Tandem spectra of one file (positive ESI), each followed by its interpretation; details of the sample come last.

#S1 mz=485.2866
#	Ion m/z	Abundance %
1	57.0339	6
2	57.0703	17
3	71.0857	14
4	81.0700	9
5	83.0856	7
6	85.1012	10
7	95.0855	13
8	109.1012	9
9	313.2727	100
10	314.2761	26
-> Tentatively the lipid LPG 16:0 (C22H45O9P, [M+H]+). Estimated probability 0.64. Elutes at 330 s.
Assigned peaks: 57.0339 = C3H5O+; 57.0703 = C4H9+; 71.0857 = C5H11+; 81.0700 = C6H9+; 83.0856 = C6H11+; 85.1012 = C6H13+; 95.0855 = C7H11+; 109.1012 = C8H13+; 313.2727 = C19H37O3+

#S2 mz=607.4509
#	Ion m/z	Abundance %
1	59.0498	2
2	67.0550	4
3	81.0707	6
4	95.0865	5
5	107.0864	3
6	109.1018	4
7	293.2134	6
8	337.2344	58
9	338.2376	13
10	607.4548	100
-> Ion formula probably C34H64NaO7+. Elutes at 331 s.
Assigned peaks: 67.0550 = C5H7+; 81.0707 = C6H9+; 95.0865 = C7H11+; 107.0864 = C8H11+; 109.1018 = C8H13+; 293.2134 = C18H29O3+; 337.2344 = C18H34NaO4+; 607.4548 = C34H64NaO7+ precursor

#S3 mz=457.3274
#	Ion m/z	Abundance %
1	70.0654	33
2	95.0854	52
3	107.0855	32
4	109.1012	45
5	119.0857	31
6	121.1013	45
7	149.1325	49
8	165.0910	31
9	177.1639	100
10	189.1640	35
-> Formula candidates: C24H45N2O6+, score 0.17. Small ions: 149.1325 C11H17+, 119.0857 C9H11+, 109.1012 C8H13+, 107.0855 C8H11+, 95.0854 C7H11+, 70.0654 C4H8N+. Often a marker: 70.0654 (proline immonium); isomers are possible. Elutes at 333 s.

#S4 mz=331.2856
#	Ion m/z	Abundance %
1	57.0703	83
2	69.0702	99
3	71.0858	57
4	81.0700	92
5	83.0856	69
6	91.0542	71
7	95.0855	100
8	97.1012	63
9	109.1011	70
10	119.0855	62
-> [M+H]+ of C19H38O4; a weak lead is methyl 10,18-dihydroxyoctadecanoate, COC(=O)CCCCCCCCC(O)CCCCCCCCO or something close to it. Estimated probability 0.51. Elutes at 327 s.
Structure candidates for C19H38O4 [M+H]+, most likely first: methyl 9,18-dihydroxyoctadecanoate, COC(=O)CCCCCCCC(O)CCCCCCCCCO, p=18%; methyl 10,18-dihydroxyoctadecanoate, COC(=O)CCCCCCCCC(O)CCCCCCCCO, p=16%; methyl 9,10-dihydroxyoctadecanoate, CCCCCCCCC(O)C(O)CCCCCCCC(=O)OC, p=4%; something else, p=62%
Assigned peaks: 57.0703 = C4H9+; 69.0702 = C5H9+; 71.0858 = C5H11+; 81.0700 = C6H9+; 83.0856 = C6H11+; 91.0542 = C7H7+; 95.0855 = C7H11+; 97.1012 = C7H13+; 109.1011 = C8H13+; 119.0855 = C9H11+

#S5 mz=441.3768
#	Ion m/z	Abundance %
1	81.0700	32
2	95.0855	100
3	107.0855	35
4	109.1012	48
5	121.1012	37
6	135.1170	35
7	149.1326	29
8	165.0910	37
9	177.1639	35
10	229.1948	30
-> Small ions: 149.1326 C11H17+, 135.1170 C10H15+, 109.1012 C8H13+, 107.0855 C8H11+, 95.0855 C7H11+, 81.0700 C6H9+. Elutes at 331 s.

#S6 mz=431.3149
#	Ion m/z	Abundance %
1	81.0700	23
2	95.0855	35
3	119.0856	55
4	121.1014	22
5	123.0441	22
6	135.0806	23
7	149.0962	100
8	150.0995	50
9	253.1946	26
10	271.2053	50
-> Ion formula probably C27H43O4+. Estimated probability 0.55. Elutes at 323 s.
Assigned peaks: 81.0700 = C6H9+; 95.0855 = C7H11+; 119.0856 = C9H11+; 123.0441 = C7H7O2+; 135.0806 = C9H11O+; 149.0962 = C10H13O+; 253.1946 = C19H25+; 271.2053 = C19H27O+

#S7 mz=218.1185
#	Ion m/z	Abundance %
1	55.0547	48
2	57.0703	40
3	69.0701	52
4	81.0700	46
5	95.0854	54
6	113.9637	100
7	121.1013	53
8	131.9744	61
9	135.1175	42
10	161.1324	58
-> Small ions: 135.1175 C10H15+, 95.0854 C7H11+, 81.0700 C6H9+, 69.0701 C5H9+, 57.0703 C4H9+, 55.0547 C4H7+. Elutes at 333 s.

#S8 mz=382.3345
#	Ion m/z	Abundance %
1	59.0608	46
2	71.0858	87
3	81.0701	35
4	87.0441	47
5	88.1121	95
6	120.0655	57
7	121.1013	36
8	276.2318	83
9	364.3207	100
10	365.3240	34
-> Likely formula C23H43NO3 ([M+H]+, ion C23H44NO3+). Estimated probability 0.83. Elutes at 328 s.
Assigned peaks: 71.0858 = C5H11+; 81.0701 = C6H9+; 87.0441 = C4H7O2+; 88.1121 = C5H14N+; 120.0655 = C4H10NO3+; 364.3207 = C23H42NO2+

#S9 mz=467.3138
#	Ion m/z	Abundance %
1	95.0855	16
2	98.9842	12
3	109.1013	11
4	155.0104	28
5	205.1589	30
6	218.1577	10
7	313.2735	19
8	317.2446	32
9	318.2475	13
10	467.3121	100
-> Small ions: 109.1013 C8H13+, 95.0855 C7H11+. Elutes at 328 s.

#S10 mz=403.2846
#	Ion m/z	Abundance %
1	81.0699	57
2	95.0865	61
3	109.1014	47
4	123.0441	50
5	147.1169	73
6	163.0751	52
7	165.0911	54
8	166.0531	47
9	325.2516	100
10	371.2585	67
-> Ion formula probably C25H39O4+. A better scan would help confirm this. Estimated probability 0.88. Elutes at 322 s.
Assigned peaks: 81.0699 = C6H9+; 95.0865 = C7H11+; 109.1014 = C8H13+; 123.0441 = C7H7O2+; 147.1169 = C11H15+; 163.0751 = C10H11O2+; 165.0911 = C10H13O2+; 325.2516 = C23H33O+; 371.2585 = C24H35O3+

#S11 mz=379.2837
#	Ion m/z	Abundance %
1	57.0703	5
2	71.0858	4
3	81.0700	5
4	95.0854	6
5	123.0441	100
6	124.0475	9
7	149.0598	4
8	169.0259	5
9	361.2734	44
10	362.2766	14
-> Ion formula probably C23H39O4+. A better scan would help confirm this. Estimated probability 0.78. Elutes at 325 s.
Assigned peaks: 57.0703 = C4H9+; 81.0700 = C6H9+; 95.0854 = C7H11+; 123.0441 = C7H7O2+; 361.2734 = C23H37O3+

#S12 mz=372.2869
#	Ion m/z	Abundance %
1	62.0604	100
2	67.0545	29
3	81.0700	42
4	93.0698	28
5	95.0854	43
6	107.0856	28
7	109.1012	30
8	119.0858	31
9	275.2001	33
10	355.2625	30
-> Tentatively the lipid NAE 22:6 (C24H37NO2, [M+H]+). Estimated probability 0.51. Elutes at 329 s.
Assigned peaks: 62.0604 = C2H8NO+; 67.0545 = C5H7+; 81.0700 = C6H9+; 93.0698 = C7H9+; 95.0854 = C7H11+; 107.0856 = C8H11+; 109.1012 = C8H13+; 119.0858 = C9H11+; 275.2001 = C18H27O2+; 355.2625 = C24H35O2+

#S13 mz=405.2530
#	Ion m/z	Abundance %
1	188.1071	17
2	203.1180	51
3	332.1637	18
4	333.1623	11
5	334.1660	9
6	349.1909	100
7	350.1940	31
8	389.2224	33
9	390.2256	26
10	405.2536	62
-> Likely formula C26H32N2O2 ([M+H]+, ion C26H33N2O2+). A better scan would help confirm this. Estimated probability 0.77. Elutes at 331 s.
Assigned peaks: 188.1071 = C12H14NO+; 203.1180 = C12H15N2O+; 332.1637 = C22H22NO2+; 333.1623 = C21H21N2O2+; 349.1909 = C22H25N2O2+; 389.2224 = C25H29N2O2+; 405.2536 = C26H33N2O2+ precursor

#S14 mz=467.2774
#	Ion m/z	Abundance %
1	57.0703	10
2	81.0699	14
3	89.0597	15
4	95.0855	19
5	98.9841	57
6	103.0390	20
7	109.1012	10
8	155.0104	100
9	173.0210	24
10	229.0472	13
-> Likely formula C22H43O8P ([M+H]+, ion C22H44O8P+). Estimated probability 0.89. Elutes at 323 s.
Assigned peaks: 57.0703 = C4H9+; 81.0699 = C6H9+; 89.0597 = C4H9O2+; 95.0855 = C7H11+; 98.9841 = H4O4P+; 103.0390 = C4H7O3+; 109.1012 = C8H13+; 155.0104 = C3H8O5P+; 173.0210 = C3H10O6P+; 229.0472 = C6H14O7P+

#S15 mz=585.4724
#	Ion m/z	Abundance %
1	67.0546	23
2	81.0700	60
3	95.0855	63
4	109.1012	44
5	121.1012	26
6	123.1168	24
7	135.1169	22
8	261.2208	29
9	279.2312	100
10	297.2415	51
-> Ion formula probably C34H65O7+. Elutes at 331 s.
Assigned peaks: 67.0546 = C5H7+; 81.0700 = C6H9+; 95.0855 = C7H11+; 109.1012 = C8H13+; 123.1168 = C9H15+; 135.1169 = C10H15+; 261.2208 = C18H29O+; 279.2312 = C18H31O2+; 297.2415 = C18H33O3+

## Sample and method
Sample origin: Mus musculus
Mass spectrometer: Q-Exactive
Preparation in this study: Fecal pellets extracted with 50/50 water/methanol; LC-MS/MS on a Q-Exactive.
Cage: 10
Material: feces
Dose: 4 weeks
Treatment: intermittent hypoxia (IHH)
Latitude and longitude as deposited: 32.84 N, 117.26 W
Extract: 50/50 water/methanol
Genotype: LDLR knockout
Time: collection 1
Medium: high-fat diet
Setting: In chamber
Study: Mouse Fecal Metabolites
Tags: Mouse, Fecal, Feces
Repository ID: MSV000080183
